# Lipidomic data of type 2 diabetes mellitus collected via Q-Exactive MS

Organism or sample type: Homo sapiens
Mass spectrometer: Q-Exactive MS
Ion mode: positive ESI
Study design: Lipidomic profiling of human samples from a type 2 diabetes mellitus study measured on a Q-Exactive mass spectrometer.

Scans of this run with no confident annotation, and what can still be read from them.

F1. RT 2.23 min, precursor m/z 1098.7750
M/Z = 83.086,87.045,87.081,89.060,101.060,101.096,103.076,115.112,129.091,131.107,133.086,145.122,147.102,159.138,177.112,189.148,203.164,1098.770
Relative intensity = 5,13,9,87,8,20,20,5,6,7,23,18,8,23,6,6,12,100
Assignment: Best ion formula, uncertain: C53H112NO21+.
Fragment ions: 1098.770: C53H112NO21+ precursor | 203.164: C11H23O3+ | 189.148: C10H21O3+ | 177.112: C8H17O4+ | 159.138: C9H19O2+ | 147.102: C7H15O3+ | 145.122: C8H17O2+ | 133.086: C6H13O3+ | 131.107: C7H15O2+ | 129.091: C7H13O2+ | 115.112: C7H15O+ | 103.076: C5H11O2+ | 101.096: C6H13O+ | 101.060: C5H9O2+ | 89.060: C4H9O2+ | 87.081: C5H11O+ | 87.045: C4H7O2+ | 83.086: C6H11+

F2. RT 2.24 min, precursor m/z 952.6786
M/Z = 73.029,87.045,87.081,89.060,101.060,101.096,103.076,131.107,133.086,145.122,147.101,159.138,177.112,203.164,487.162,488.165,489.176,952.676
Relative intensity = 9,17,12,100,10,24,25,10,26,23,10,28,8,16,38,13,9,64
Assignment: Fragments with one fitting formula: 145.122 C8H17O2+, 133.086 C6H13O3+, 131.107 C7H15O2+, 103.076 C5H11O2+, 101.096 C6H13O+, 101.060 C5H9O2+, 89.060 C4H9O2+, 87.081 C5H11O+, 87.045 C4H7O2+, 73.029 C3H5O2+. Often a marker: 133.086 (polyethylene glycol unit), 89.060 (polyethylene glycol unit); isomers are possible.

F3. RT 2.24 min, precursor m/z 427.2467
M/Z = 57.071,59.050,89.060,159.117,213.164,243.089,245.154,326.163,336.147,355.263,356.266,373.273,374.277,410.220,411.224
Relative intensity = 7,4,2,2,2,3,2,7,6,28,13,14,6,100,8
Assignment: Formula candidates: C20H36N4O4P+ 0.26; C25H32N4NaO+ 0.08.

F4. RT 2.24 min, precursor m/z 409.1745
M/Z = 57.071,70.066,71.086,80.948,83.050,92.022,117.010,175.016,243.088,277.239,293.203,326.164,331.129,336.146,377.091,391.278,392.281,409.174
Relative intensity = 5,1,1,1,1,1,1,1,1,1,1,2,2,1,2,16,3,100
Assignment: Mass differences fit C6H6 to 331.129. Fragments with one fitting formula: 71.086 C5H11+.

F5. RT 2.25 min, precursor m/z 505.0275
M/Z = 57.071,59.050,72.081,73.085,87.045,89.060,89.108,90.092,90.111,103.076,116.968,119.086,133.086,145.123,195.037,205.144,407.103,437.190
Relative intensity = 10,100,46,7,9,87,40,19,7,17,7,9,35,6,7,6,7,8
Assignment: Fragments with one fitting formula: 145.123 C8H17O2+, 119.086 C9H11+, 103.076 C5H11O2+, 90.092 C4H12NO+, 89.108 C4H13N2+, 89.060 C4H9O2+, 87.045 C4H7O2+. Often a marker: 89.060 (polyethylene glycol unit); isomers are possible.

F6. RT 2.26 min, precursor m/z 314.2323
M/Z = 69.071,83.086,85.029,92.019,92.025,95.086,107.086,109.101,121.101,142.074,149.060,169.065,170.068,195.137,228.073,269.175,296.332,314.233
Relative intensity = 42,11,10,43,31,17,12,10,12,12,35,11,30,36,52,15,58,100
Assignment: Best ion formula, uncertain: C17H32NO4+. This scan alone may not settle the call.
Fragment ions: 314.233: C17H32NO4+ precursor | 269.175: C15H25O4+ | 195.137: C12H19O2+ | 149.060: C9H9O2+ | 121.101: C9H13+ | 109.101: C8H13+ | 107.086: C8H11+ | 95.086: C7H11+ | 92.025: C6H4O+• | 85.029: C4H5O2+ | 83.086: C6H11+ | 69.071: C5H9+

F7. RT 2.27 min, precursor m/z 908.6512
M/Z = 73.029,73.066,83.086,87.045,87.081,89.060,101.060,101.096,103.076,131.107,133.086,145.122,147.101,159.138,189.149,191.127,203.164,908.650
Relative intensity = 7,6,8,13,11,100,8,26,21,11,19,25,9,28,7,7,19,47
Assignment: Fragments with one fitting formula: 145.122 C8H17O2+, 133.086 C6H13O3+, 131.107 C7H15O2+, 103.076 C5H11O2+, 101.096 C6H13O+, 101.060 C5H9O2+, 89.060 C4H9O2+, 87.081 C5H11O+, 87.045 C4H7O2+, 83.086 C6H11+, 73.029 C3H5O2+. Often a marker: 133.086 (polyethylene glycol unit), 89.060 (polyethylene glycol unit); isomers are possible.

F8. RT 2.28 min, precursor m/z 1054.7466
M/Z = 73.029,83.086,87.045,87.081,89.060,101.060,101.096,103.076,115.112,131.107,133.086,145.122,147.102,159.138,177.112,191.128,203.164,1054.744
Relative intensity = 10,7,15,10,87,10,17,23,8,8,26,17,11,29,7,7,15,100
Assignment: Fragments with one fitting formula: 147.102 C7H15O3+, 145.122 C8H17O2+, 133.086 C6H13O3+, 131.107 C7H15O2+, 115.112 C7H15O+, 103.076 C5H11O2+, 101.096 C6H13O+, 101.060 C5H9O2+, 89.060 C4H9O2+, 87.081 C5H11O+, 87.045 C4H7O2+, 83.086 C6H11+, 73.029 C3H5O2+. Often a marker: 133.086 (polyethylene glycol unit), 89.060 (polyethylene glycol unit); isomers are possible.
